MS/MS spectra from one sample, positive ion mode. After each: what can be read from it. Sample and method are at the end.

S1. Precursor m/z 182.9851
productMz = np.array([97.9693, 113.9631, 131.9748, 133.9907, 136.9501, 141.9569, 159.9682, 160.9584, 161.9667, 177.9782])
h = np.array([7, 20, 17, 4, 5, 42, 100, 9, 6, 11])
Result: Likely inorganic or metal-containing ion. Retention 2.4 min.

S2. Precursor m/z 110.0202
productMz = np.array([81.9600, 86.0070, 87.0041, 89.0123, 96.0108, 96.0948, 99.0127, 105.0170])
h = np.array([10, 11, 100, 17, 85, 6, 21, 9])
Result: Likely magnesium adduct ion: MgC2H7O2Na+. This scan alone may not settle the call. Retention 2.9 min.

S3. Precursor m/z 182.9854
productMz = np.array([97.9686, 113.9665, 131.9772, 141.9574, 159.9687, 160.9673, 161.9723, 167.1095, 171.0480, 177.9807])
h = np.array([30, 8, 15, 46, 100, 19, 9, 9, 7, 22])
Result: Likely inorganic or metal-containing ion. Retention 3.7 min.

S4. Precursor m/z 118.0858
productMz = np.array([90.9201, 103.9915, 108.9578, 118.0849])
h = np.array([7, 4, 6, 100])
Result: Tentative composition C5H12NO2+. This scan alone may not settle the call. Retention 0.7 min.

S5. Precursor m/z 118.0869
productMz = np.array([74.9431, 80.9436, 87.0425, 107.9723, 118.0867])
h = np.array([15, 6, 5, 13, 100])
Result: Tentative composition C5H12NO2+. This scan alone may not settle the call. Retention 2.0 min.

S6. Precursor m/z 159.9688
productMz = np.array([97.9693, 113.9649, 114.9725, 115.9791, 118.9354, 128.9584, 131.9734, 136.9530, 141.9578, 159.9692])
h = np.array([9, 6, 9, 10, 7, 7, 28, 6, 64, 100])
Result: Likely inorganic or metal-containing ion. Retention 2.0 min.

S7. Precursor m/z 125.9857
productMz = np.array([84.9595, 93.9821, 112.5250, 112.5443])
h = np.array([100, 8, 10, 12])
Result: Likely inorganic or metal-containing ion. Retention 2.7 min.

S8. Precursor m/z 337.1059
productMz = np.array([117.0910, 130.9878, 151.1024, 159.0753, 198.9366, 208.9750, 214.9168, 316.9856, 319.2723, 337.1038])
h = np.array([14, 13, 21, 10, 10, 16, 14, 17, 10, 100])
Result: The ion is C18H18NaO5+. This ion alone may not settle the call. Retention 2.8 min.

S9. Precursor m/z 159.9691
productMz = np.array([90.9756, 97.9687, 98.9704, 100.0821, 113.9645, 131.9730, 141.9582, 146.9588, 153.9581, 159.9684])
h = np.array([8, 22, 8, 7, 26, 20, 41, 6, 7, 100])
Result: Likely inorganic or metal-containing ion. Retention 2.6 min.

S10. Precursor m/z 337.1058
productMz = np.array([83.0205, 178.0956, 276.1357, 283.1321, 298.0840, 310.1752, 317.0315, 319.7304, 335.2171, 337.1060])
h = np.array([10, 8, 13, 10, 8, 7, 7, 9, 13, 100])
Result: Tentative composition C18H18NaO5+. This scan alone may not settle the call. Retention 5.0 min.

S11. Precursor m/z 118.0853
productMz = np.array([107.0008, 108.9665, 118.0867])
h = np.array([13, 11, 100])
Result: Tentative composition C5H12NO2+. This scan alone may not settle the call. Retention 2.1 min.

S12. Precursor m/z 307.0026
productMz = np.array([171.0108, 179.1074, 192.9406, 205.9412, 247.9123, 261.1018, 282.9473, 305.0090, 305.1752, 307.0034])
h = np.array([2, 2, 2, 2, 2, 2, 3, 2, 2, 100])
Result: The ion is C10H9ClN4NaO2S+. This ion alone may not settle the call. Retention 4.0 min.

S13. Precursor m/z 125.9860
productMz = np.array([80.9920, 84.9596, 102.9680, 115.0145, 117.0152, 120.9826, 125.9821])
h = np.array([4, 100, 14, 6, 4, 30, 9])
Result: Likely calcium adduct ion: CaC3H4NO2+. Retention 2.0 min.

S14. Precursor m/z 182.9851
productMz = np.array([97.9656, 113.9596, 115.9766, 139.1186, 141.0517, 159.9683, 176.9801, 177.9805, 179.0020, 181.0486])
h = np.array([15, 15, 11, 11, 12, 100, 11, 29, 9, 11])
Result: Likely inorganic or metal-containing ion. Retention 5.3 min.

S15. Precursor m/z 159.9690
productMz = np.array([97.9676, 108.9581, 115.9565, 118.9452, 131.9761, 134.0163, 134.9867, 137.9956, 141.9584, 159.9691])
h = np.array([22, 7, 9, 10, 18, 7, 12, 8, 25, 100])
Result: Tentative composition C4H2NO4S+. This scan alone may not settle the call. Retention 1.0 min.

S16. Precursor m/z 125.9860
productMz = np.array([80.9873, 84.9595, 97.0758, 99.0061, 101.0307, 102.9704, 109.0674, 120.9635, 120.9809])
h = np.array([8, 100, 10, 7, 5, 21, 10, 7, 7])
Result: Likely calcium adduct ion: CaC3H4NO2+. Retention 0.9 min.

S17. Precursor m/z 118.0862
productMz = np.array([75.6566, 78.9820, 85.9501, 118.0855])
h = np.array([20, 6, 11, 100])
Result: Tentative composition C5H12NO2+. This scan alone may not settle the call. Retention 2.6 min.

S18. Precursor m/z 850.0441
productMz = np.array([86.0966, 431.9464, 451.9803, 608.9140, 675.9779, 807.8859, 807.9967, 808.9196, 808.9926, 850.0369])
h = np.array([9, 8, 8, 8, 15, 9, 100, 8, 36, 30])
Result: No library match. Formula: undetermined. Losses from the precursor: C3H6 to 807.9967. Retention 6.2 min.

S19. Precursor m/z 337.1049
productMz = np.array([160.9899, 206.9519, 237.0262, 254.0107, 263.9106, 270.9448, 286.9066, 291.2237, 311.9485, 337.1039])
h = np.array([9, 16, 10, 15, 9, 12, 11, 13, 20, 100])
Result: Tentative composition C15H18N3O4S+. The selected precursor is its M+1 isotope peak. Retention 3.3 min.

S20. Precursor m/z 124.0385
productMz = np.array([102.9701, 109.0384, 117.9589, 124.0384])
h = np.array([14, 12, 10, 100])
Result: Tentative composition C6H6NO2+. This scan alone may not settle the call. Retention 6.2 min.

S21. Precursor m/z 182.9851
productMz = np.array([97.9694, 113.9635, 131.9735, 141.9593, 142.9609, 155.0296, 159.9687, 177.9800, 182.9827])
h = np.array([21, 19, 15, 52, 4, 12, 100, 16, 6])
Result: Likely inorganic or metal-containing ion. Retention 0.3 min.

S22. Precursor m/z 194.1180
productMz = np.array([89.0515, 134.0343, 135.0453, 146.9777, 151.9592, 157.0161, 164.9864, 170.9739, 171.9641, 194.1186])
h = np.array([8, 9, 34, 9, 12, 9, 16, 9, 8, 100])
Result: Tentative composition C11H16NO2+. Retention 0.3 min.

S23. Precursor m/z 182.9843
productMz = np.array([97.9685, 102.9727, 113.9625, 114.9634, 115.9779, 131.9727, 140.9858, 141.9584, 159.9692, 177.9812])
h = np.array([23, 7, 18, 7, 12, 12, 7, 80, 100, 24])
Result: Likely inorganic or metal-containing ion. Retention 1.9 min.

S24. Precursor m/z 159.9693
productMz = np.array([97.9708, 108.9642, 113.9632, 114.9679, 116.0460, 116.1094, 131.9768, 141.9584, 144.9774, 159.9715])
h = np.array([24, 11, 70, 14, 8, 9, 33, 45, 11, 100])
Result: Likely inorganic or metal-containing ion. Retention 0.3 min.

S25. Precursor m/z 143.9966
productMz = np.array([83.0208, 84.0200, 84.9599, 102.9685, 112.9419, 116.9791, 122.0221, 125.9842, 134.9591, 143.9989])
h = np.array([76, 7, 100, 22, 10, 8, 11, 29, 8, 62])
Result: Likely inorganic or metal-containing ion. Retention 1.4 min.

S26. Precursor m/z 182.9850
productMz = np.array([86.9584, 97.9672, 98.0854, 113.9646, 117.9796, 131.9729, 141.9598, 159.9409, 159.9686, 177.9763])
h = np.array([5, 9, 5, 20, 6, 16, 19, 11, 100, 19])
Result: Likely inorganic or metal-containing ion. Retention 3.0 min.

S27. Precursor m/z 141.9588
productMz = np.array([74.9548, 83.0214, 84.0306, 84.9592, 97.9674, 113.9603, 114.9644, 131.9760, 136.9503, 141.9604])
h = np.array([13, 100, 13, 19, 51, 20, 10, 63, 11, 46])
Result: Likely inorganic or metal-containing ion. Retention 0.4 min.

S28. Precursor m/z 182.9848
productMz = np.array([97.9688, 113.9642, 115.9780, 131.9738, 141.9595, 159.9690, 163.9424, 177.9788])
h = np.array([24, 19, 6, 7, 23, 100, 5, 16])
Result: Likely inorganic or metal-containing ion. Retention 1.3 min.

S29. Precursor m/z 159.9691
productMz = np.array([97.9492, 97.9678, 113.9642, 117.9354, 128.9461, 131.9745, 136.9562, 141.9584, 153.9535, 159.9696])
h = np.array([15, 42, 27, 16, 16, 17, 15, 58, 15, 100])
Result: Tentative composition C4H2NO4S+. This scan alone may not settle the call. Retention 1.5 min.

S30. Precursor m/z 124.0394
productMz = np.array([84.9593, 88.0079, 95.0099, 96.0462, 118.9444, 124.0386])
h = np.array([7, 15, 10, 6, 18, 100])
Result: Tentative composition C6H6NO2+. Retention 3.8 min.

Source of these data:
Organism: Mus musculus
Acquired on: Bruker impact HD (Q-TOF)
Preparation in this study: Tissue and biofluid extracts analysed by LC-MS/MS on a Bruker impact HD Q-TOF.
Treatment: poly(I:C) (maternal immune stimulation)
Material: urine
Time: embryonic day 17.5
Project: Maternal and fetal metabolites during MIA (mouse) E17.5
